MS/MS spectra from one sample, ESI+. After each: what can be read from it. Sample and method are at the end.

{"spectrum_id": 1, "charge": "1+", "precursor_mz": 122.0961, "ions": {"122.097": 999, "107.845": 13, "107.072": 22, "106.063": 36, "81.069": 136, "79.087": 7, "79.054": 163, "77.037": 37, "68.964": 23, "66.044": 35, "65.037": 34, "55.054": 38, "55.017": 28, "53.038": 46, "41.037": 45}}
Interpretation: Composition C8H12N+; not identified further. A better scan would help confirm this. Eluted at 685 s.
Peak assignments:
- 122.097: C8H12N+ (precursor)
- 107.072: C7H9N+•
- 81.069: C6H9+ loss of C2H3N
- 79.054: C6H7+ loss of C2H5N
- 77.037: C6H5+ loss of C2H7N
- 55.054: C4H7+ loss of C4H5N
- 53.038: C4H5+ loss of C4H7N

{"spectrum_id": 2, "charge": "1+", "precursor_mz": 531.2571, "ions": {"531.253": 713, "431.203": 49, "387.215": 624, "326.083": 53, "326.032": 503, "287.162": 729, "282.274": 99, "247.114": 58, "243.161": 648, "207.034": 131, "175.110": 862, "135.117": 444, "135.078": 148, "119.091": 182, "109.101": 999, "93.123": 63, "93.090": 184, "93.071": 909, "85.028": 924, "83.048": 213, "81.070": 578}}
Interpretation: By mass alone: 135.117 C10H15+, 109.101 C8H13+, 85.028 C4H5O2+, 81.070 C6H9+. Formula: undetermined. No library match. Eluted at 649 s.

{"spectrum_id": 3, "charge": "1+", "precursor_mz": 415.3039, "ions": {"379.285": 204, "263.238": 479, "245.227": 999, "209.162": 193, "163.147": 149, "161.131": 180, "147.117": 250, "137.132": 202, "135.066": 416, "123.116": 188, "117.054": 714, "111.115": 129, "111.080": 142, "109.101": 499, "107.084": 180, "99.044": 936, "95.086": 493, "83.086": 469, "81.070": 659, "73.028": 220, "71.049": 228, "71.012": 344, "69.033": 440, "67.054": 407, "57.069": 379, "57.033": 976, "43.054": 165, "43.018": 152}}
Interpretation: Ion C23H43O6+, likely [M+H]+ of C23H42O6; structure open. A better scan would help confirm this. Eluted at 700 s.
Peak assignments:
- 379.285: C23H39O4+ loss of 2 H2O
- 263.238: C18H31O+
- 163.147: C12H19+
- 147.117: C11H15+
- 137.132: C10H17+
- 135.066: C5H11O4+
- 123.116: C9H15+
- 117.054: C5H9O3+
- 111.080: C7H11O+
- 109.101: C8H13+
- 99.044: C5H7O2+
- 95.086: C7H11+
- 83.086: C6H11+
- 81.070: C6H9+
- 73.028: C3H5O2+
- 71.049: C4H7O+
- 71.012: C3H3O2+
- 69.033: C4H5O+
- 67.054: C5H7+
- 57.069: C4H9+
- 57.033: C3H5O+
- 43.054: C3H7+
- 43.018: C2H3O+

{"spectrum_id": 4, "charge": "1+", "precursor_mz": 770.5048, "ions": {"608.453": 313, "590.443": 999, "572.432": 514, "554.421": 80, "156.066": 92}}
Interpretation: Tentatively CC(CCCCCCCC=CCC(O)CCCC(O)CCCCCCCOC1OC(CO)C(O)C(O)C1O)CC(C)C(O)=C1C(=O)C2CC(O)CN2C1=O or a related isomer (C41H71NO12, [M+H]+). A better scan would help confirm this. Eluted at 605 s.
Ranked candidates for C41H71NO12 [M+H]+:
- 0.14 Burnettramic acid A, CC(CCCCCCCCCC=CCC(O)CCCC(O)CCCCCOC1OC(CO)C(O)C(O)C1O)CC(C)C(O)=C1C(=O)C2CC(O)CN2C1=O
- 0.09 CC(CCCCCCCC=CCC(O)CCCC(O)CCCCCCCOC1OC(CO)C(O)C(O)C1O)CC(C)C(O)=C1C(=O)C2CC(O)CN2C1=O
- 0.03 CC(CCCCCCCCC=CCC(O)CCCC(O)CCCCCCCOC1OC(CO)C(O)C(O)C1O)C(C)C(O)=C1C(=O)C2CC(O)CN2C1=O
- 0.74 not listed
Peak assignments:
- 608.453: C35H62NO7+
- 590.443: C35H60NO6+
- 572.432: C35H58NO5+
- 156.066: C7H10NO3+

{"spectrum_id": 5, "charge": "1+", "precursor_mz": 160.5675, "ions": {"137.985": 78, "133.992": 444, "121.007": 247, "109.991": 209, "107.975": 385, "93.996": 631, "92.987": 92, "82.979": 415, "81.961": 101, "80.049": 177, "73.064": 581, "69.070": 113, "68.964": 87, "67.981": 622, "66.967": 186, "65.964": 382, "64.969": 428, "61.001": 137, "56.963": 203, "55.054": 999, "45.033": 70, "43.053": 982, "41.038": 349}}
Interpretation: Formula: undetermined. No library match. Eluted at 593 s.

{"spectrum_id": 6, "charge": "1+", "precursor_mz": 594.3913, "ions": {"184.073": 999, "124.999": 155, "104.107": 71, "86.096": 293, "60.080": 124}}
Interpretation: By mass alone: 104.107 C5H14NO+, 86.096 C5H12N+, 60.080 C3H10N+. Formula: undetermined. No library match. Eluted at 703 s.

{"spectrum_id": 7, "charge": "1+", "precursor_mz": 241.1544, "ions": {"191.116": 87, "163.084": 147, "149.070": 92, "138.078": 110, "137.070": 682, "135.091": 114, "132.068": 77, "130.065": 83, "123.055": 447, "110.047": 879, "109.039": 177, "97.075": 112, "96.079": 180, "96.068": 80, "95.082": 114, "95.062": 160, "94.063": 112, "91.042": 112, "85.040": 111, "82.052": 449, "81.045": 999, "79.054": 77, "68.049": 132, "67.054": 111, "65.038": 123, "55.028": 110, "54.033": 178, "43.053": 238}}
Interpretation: Ion C12H21N2O3+, likely [M+H]+ of C12H20N2O3; structure open. Likely class: Diazines. Eluted at 724 s.
Ranked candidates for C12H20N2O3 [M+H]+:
- 0.23 CCC(C)(O)c1cnc(CC(C)C)c(=O)n1O
- 0.19 Neohydroxyaspergillic Acid, CC(C)Cc1ncc(C(O)C(C)C)n(O)c1=O
- 0.58 not listed
Peak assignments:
- 138.078: C7H10N2O+•
- 137.070: C7H9N2O+
- 135.091: C8H11N2+
- 130.065: C9H8N+
- 123.055: C6H7N2O+
- 110.047: C5H6N2O+•
- 109.039: C5H5N2O+
- 97.075: C5H9N2+
- 91.042: C6H5N+•
- 85.040: C3H5N2O+
- 81.045: C4H5N2+
- 79.054: C6H7+
- 68.049: C4H6N+
- 67.054: C5H7+
- 65.038: C5H5+
- 55.028: C2H3N2+
- 54.033: C3H4N+
- 43.053: C3H7+

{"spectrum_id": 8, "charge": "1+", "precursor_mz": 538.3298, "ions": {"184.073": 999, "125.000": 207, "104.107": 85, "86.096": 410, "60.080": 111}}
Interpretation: By mass alone: 104.107 C5H14NO+, 86.096 C5H12N+, 60.080 C3H10N+. Formula: undetermined. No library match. Eluted at 605 s.

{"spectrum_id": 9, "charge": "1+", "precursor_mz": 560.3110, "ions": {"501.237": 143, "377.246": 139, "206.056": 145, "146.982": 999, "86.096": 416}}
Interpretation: Losses from the precursor: C3H9N to 501.237. By mass alone: 86.096 C5H12N+. Ranked ion formulas (unconfirmed): C29H48NNaO6P+ (97% of fragment height). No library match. Eluted at 615 s.

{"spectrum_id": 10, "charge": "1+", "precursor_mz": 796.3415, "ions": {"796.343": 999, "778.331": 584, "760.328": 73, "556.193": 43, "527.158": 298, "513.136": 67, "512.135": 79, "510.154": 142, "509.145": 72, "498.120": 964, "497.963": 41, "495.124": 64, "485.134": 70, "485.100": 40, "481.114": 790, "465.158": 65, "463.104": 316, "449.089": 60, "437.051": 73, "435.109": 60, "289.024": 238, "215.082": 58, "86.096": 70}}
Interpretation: Losses from the precursor: H2O to 778.331. By mass alone: 86.096 C5H12N+. Formula: undetermined. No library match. Eluted at 666 s.

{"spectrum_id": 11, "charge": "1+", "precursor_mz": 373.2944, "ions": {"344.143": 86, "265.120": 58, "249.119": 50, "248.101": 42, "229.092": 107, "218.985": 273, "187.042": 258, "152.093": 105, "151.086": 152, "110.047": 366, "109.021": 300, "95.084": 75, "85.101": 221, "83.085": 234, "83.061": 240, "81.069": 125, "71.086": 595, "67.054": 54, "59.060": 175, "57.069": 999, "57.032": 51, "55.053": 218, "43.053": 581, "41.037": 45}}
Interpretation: Best ion formula, uncertain: C21H41O5+. Eluted at 715 s.

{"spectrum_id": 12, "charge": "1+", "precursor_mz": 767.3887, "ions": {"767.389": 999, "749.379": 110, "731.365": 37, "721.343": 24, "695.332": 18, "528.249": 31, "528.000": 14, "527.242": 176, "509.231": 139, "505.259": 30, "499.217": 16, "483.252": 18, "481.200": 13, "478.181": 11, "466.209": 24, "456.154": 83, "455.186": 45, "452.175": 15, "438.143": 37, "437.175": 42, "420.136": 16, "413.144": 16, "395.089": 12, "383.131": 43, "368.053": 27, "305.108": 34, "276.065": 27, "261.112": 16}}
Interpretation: Losses from the precursor: H2O to 749.379, 2 H2O to 731.365. Formula: undetermined. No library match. Eluted at 726 s.

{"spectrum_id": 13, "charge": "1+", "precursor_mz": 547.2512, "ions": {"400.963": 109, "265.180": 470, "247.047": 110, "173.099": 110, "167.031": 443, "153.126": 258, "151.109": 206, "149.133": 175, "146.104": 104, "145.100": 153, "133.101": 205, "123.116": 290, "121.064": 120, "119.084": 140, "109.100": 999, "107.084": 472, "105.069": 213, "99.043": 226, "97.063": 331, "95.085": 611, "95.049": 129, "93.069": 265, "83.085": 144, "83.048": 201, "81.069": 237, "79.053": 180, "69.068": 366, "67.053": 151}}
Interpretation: By mass alone: 149.133 C11H17+, 145.100 C11H13+, 133.101 C10H13+, 123.116 C9H15+, 95.085 C7H11+, 95.049 C6H7O+, 93.069 C7H9+, 83.085 C6H11+, 81.069 C6H9+, 79.053 C6H7+. Formula: undetermined. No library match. Eluted at 573 s.

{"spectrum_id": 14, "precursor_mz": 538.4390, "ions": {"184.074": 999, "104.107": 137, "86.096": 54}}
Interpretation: By mass alone: 104.107 C5H14NO+, 86.096 C5H12N+. Formula: undetermined. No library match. Eluted at 612 s.

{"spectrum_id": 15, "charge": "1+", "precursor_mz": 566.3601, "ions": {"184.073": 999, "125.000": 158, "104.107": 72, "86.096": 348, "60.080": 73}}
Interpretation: Ranked ion formulas (unconfirmed): C31H53NO6P+ (96% of fragment height). The first would be C31H52NO6P as [M+H]+. Under C31H53NO6P+: fragment formulas: 184.073 C5H15NO4P+, 125.000 C2H6O4P+, 104.107 C5H14NO+, 86.096 C5H12N+, 60.080 C3H10N+. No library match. Eluted at 656 s.

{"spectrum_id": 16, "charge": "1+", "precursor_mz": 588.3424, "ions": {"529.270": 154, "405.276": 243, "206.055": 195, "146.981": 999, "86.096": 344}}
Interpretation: Losses from the precursor: C3H9N to 529.270. By mass alone: 86.096 C5H12N+. Formula: undetermined. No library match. Eluted at 657 s.

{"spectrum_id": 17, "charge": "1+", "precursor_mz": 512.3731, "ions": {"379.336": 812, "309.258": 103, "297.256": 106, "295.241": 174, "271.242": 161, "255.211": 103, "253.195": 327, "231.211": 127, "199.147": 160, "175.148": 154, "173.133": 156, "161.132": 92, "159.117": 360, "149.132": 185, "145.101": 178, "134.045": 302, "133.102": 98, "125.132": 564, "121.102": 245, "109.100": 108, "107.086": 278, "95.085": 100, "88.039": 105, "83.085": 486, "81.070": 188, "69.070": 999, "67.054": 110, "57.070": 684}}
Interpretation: Best ion formula, uncertain: C32H50NO4+. Eluted at 719 s.
Ranked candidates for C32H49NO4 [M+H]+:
- 0.29 1-(ergostan-3beta-yl)-aspartate, CC(C)C(C)C=CC(C)C1CCC2C3=CC=C4CC(OC(=O)C(N)CC(=O)O)CCC4(C)C3CCC21C
- 0.71 not listed
Peak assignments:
- 379.336: C28H43+
- 309.258: C23H33+
- 297.256: C22H33+
- 295.241: C22H31+
- 271.242: C20H31+
- 255.211: C19H27+
- 253.195: C19H25+
- 231.211: C17H27+
- 199.147: C15H19+
- 175.148: C13H19+
- 173.133: C13H17+
- 161.132: C12H17+
- 159.117: C12H15+
- 149.132: C11H17+
- 145.101: C11H13+
- 134.045: C4H8NO4+
- 133.102: C10H13+
- 125.132: C9H17+
- 121.102: C9H13+
- 109.100: C8H13+
- 107.086: C8H11+
- 95.085: C7H11+
- 88.039: C3H6NO2+
- 83.085: C6H11+
- 81.070: C6H9+
- 69.070: C5H9+
- 67.054: C5H7+
- 57.070: C4H9+

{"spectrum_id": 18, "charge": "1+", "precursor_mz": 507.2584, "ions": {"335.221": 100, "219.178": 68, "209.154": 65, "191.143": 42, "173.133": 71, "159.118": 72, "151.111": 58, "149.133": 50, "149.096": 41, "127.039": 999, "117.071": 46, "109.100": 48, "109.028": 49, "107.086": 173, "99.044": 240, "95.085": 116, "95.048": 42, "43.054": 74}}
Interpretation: Best ion formula, uncertain: C27H39O9+. Eluted at 575 s.
Peak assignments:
- 335.221: C20H31O4+
- 209.154: C13H21O2+
- 191.143: C13H19O+
- 173.133: C13H17+
- 151.111: C10H15O+
- 149.133: C11H17+
- 149.096: C10H13O+
- 127.039: C6H7O3+
- 109.100: C8H13+
- 109.028: C6H5O2+
- 107.086: C8H11+
- 99.044: C5H7O2+
- 95.085: C7H11+
- 95.048: C6H7O+
- 43.054: C3H7+

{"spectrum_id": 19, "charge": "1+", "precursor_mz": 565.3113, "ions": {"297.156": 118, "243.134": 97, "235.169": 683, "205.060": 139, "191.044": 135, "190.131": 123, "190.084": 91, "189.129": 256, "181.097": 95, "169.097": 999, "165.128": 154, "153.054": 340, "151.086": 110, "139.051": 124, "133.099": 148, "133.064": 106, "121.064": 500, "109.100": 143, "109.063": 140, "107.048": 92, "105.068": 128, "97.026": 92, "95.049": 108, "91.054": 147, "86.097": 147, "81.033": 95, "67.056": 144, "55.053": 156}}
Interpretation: By mass alone: 153.054 C8H9O3+, 151.086 C8H11N2O+, 109.100 C8H13+, 91.054 C7H7+, 86.097 C5H12N+, 81.033 C5H5O+. Formula: undetermined. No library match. Eluted at 585 s.

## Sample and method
Organism: Aspergillus section Flavi
Instrument: Agilent Quadrupole Time-of-Flight LC/MS
Study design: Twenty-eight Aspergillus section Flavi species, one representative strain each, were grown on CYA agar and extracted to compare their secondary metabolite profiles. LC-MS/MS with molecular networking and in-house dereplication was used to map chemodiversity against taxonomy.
Medium: Czapek yeast agar (CYA)
Extract: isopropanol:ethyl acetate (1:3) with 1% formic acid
Material: agar culture plugs
Time: 7 days
Project: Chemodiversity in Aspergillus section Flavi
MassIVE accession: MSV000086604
